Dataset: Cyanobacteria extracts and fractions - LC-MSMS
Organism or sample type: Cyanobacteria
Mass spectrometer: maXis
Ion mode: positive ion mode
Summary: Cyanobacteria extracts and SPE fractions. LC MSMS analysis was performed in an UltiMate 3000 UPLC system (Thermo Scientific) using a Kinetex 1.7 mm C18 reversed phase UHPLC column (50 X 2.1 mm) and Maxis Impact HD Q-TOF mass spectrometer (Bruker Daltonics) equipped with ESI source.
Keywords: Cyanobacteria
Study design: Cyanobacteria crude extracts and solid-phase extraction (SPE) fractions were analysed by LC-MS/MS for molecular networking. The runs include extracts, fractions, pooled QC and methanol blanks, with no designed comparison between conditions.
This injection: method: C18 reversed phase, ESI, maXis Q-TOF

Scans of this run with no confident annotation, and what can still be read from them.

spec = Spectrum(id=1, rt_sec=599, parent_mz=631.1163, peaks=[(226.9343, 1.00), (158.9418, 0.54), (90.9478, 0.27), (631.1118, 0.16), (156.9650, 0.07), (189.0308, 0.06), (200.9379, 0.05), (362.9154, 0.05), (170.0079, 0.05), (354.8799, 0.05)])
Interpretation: Likely inorganic or metal-containing ion. Confidence 0.80.

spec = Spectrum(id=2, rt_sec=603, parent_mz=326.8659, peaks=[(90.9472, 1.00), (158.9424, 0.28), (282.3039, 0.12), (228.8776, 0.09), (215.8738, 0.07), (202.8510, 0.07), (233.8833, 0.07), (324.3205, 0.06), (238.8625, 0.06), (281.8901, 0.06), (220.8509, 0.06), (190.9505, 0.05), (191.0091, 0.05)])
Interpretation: Likely inorganic or metal-containing ion. Confidence 0.80.

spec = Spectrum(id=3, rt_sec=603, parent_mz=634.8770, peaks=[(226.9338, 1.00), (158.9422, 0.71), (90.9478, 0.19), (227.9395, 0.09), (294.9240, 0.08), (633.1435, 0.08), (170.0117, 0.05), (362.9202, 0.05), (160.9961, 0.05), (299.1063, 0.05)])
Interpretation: Likely inorganic or metal-containing ion. Confidence 0.80.
